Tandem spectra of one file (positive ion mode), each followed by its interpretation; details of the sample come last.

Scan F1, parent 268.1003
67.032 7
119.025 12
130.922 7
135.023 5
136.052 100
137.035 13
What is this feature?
Tentative formulas, best first: C13H18NO3S+, score 0.16. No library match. It comes off at 24 s.

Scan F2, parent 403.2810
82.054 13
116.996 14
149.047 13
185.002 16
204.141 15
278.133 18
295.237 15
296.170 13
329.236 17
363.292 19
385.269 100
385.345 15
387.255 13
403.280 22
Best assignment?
Tentative formulas, best first: C20H39N2O6+, score 0.27. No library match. It comes off at 474 s.

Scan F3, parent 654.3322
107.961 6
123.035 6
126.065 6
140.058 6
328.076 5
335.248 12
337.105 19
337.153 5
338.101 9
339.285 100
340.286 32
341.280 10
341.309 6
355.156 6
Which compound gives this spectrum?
Small ions: 126.065 C5H8N3O+. No formula scored well. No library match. It comes off at 483 s.

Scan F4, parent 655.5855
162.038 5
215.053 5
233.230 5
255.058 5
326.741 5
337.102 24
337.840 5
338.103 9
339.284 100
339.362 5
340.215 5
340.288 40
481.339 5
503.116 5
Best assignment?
Best ion formula, uncertain: C38H80NaO6+. A better scan would help confirm this. It comes off at 484 s.

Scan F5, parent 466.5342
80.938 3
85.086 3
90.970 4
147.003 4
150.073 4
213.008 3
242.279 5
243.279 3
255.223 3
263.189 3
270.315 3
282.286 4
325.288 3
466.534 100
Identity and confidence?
Best ion formula, uncertain: C32H68N+. It comes off at 557 s.

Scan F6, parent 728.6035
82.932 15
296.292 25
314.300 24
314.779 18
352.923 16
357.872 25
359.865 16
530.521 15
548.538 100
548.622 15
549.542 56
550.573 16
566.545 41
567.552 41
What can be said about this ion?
Composition C42H82NO8+; not identified further. It comes off at 614 s.

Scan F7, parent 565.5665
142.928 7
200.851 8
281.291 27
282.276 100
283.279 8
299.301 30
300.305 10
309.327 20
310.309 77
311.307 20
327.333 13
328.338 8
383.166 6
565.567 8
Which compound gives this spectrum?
Best ion formula, uncertain: C36H73N2O2+. A better scan would help confirm this. Much of the strong signal is not assigned to this ion. It comes off at 630 s.

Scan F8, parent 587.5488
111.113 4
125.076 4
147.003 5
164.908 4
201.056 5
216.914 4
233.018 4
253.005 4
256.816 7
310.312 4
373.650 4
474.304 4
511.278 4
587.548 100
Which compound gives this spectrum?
Best ion formula, uncertain: C36H72N2NaO2+. This ion alone may not settle the call. It comes off at 631 s.

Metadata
Species named by the depositors: Porites
Instrument: maXis
Sample: method: maXis QTOF
Data set: Coral Interface Metabolomics
Repository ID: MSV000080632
